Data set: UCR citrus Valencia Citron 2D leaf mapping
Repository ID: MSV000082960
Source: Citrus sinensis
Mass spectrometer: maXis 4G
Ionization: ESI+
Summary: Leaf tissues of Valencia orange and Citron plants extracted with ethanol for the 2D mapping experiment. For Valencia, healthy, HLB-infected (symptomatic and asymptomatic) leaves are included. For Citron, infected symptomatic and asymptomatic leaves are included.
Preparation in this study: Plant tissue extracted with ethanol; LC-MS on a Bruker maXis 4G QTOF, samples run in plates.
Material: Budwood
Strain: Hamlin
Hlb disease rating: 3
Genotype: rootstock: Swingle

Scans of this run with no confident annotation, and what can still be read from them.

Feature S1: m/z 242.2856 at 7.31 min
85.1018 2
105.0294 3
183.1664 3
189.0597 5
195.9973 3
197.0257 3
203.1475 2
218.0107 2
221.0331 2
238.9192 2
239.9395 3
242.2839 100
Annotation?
Ion formula probably C16H36N+. This scan alone may not settle the call.

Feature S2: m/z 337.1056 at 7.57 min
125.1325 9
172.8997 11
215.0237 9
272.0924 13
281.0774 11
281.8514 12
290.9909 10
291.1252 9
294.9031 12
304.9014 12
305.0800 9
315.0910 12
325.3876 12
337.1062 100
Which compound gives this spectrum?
Ion formula probably C18H18NaO5+. Another ion of the same compound would help confirm this.

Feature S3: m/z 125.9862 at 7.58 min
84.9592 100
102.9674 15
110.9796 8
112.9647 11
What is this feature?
Reads as inorganic or metal-containing ion. Estimated probability 0.80.

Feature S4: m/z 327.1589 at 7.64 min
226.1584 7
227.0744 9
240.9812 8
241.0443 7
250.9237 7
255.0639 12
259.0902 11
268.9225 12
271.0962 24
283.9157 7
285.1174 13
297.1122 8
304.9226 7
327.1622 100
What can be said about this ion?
Losses from the precursor: C4H8 to 271.0962.

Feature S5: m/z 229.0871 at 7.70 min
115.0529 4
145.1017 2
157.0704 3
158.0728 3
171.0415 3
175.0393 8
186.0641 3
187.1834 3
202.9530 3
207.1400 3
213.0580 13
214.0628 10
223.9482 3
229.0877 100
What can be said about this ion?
Likely formula C14H12O3 ([M+H]+, ion C14H13O3+).

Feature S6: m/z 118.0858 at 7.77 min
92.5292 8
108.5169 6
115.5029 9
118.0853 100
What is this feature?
Ion formula probably C5H12NO2+. This scan alone may not settle the call.

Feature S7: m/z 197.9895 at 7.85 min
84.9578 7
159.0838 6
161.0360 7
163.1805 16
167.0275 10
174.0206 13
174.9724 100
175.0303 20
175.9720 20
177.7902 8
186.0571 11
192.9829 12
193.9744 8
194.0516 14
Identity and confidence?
Reads as inorganic or metal-containing ion. This scan alone may not settle the call. Estimated probability 0.73.

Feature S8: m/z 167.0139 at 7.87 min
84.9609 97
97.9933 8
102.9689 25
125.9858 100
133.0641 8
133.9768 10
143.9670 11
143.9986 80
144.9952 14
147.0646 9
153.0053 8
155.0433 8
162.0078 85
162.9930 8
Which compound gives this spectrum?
Reads as inorganic or metal-containing ion. Estimated probability 0.80.

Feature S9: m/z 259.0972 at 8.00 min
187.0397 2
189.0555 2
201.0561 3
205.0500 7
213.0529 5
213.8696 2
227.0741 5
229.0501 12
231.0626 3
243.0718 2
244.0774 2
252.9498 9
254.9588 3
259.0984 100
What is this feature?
Tentatively Xanthoxyletin, COc1c2c(cc3oc(=O)ccc13)OC(C)(C)C=C2 or a related isomer (C15H14O4, [M+H]+).

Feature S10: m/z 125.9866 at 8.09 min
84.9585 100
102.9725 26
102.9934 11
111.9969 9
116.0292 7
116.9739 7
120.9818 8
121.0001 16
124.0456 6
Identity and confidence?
Likely calcium adduct ion: CaC3H4NO2+. This scan alone may not settle the call. Estimated probability 0.86.

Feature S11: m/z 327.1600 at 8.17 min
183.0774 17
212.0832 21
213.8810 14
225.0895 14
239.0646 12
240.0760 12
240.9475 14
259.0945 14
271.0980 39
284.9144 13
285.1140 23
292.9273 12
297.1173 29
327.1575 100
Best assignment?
Ion formula probably C20H23O4+.

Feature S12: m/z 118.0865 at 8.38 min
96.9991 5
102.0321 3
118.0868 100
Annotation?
Ion formula probably C5H12NO2+. This scan alone may not settle the call.

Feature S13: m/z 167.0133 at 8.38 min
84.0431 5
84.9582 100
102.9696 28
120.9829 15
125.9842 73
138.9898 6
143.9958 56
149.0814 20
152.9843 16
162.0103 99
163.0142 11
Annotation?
Reads as inorganic or metal-containing ion. Estimated probability 0.80.

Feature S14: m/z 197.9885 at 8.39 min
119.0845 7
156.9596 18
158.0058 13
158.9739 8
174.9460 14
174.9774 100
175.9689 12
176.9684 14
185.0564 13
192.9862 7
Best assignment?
Reads as inorganic or metal-containing ion. Estimated probability 0.80.

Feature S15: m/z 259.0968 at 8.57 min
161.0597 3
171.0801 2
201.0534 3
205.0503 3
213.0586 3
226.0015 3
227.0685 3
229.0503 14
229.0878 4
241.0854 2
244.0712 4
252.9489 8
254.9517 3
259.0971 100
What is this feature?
Composition C15H15O4+; not identified further.
